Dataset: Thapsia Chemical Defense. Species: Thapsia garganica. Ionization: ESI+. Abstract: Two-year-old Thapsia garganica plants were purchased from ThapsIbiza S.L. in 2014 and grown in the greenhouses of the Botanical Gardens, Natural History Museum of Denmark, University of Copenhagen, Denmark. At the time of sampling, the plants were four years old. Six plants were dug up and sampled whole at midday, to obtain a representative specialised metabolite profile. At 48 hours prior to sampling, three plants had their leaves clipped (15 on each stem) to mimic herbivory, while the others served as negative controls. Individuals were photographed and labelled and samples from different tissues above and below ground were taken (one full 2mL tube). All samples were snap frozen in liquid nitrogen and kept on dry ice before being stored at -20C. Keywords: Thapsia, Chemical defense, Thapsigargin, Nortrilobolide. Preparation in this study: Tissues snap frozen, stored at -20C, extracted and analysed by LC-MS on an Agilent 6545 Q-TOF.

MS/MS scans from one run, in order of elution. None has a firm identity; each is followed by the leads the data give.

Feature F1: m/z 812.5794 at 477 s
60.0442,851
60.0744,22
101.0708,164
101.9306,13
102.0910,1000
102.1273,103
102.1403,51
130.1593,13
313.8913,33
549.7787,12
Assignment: Small ions: 102.1273 C6H16N+, 101.0708 C4H9N2O+, 60.0442 C2H6NO+.

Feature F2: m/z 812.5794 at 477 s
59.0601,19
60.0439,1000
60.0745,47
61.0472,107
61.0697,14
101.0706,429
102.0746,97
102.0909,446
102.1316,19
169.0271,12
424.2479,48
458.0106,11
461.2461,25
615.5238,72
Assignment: Small ions: 101.0706 C4H9N2O+, 60.0439 C2H6NO+.

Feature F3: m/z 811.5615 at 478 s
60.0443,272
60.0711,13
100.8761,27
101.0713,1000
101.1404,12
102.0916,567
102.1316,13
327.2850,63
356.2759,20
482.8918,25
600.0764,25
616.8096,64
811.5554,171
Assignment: Small ions: 102.0916 C5H12NO+, 101.0713 C4H9N2O+, 60.0443 C2H6NO+.

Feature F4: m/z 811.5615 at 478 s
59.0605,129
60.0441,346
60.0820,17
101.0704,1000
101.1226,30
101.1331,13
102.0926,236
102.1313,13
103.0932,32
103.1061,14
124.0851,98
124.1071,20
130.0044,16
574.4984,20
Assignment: Small ions: 101.0704 C4H9N2O+, 60.0441 C2H6NO+, 59.0605 C2H7N2+.

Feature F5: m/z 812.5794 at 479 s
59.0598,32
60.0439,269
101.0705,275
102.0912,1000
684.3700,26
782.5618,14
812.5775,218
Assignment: Small ions: 102.0912 C5H12NO+, 101.0705 C4H9N2O+, 60.0439 C2H6NO+.

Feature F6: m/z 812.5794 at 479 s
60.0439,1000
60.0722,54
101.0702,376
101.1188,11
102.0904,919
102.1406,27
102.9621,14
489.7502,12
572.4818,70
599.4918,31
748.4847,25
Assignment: Small ions: 101.0702 C4H9N2O+, 60.0439 C2H6NO+.

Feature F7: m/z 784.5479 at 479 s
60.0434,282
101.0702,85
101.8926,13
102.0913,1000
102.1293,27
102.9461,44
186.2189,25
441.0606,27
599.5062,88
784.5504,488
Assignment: Small ions: 102.0913 C5H12NO+, 101.0702 C4H9N2O+.

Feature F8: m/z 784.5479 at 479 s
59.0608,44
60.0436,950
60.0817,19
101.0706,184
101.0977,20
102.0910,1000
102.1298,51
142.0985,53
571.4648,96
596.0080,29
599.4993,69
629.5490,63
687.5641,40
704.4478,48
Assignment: Small ions: 101.0706 C4H9N2O+, 60.0436 C2H6NO+.

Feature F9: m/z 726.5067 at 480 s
60.0428,225
240.1055,97
246.2180,179
394.1108,86
517.7011,101
569.4543,138
571.4700,955 "C37H63O4+ (loss of C3H10NO4P)"
591.9589,85
597.4839,1000
598.4916,177 "C35H69NO4P+ (loss of C5H4O4)"
598.5328,71
683.4633,222 "C38H68O8P+ (loss of C2H5N)"
683.4828,145
726.5115,488 "precursor"
Assignment: Ion formula probably C40H73NO8P+. Likely class: Glycerophospholipids. Confidence 0.72.
Ranked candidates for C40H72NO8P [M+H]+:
CCCCC=CCCCCCCCC(=O)OC(COC(=O)CCCCCCC=CCC=CCC=CCCCCC)COP(=O)(O)OCCNC 6%
CCCCCC=CCC=CCC=CCCCCC(=O)OC(COC(=O)CCCCCCCC=CCCCCCC)COP(=O)(O)OCCNC 5%
CCCCCC=CCC=CCC=CCCCCC(=O)OCC(COP(=O)(O)OCCNC)OC(=O)CCCCCCCC=CCCCCCC 4%
CCC=CCC=CCC=CCC=CCCCCCCC(=O)OC(COC(=O)CCCCCCCCCCCCC)COP(=O)(O)OCCNC 4%
other 81%

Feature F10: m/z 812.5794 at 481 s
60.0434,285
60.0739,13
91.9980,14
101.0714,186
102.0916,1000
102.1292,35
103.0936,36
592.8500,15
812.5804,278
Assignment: Small ions: 102.0916 C5H12NO+, 101.0714 C4H9N2O+, 60.0434 C2H6NO+.

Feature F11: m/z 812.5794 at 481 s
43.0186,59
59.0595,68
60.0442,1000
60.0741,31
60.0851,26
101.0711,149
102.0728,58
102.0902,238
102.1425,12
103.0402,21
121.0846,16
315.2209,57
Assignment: Small ions: 101.0711 C4H9N2O+, 60.0442 C2H6NO+, 59.0595 C2H7N2+, 43.0186 C2H3O+.

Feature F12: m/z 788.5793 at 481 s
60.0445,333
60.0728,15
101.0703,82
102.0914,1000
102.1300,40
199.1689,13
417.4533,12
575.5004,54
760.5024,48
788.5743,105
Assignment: Small ions: 102.0914 C5H12NO+, 101.0703 C4H9N2O+, 60.0445 C2H6NO+.

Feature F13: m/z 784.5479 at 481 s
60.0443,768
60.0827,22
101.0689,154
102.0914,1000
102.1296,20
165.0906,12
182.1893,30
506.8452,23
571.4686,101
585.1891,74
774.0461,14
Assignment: Small ions: 102.0914 C5H12NO+, 60.0443 C2H6NO+.

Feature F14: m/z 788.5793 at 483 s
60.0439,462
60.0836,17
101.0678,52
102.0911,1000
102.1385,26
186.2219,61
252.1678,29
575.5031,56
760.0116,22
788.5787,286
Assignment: Small ions: 102.0911 C5H12NO+, 60.0439 C2H6NO+.

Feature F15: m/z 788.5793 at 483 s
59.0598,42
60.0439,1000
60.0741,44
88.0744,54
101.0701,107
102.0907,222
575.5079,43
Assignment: Small ions: 101.0701 C4H9N2O+, 60.0439 C2H6NO+.
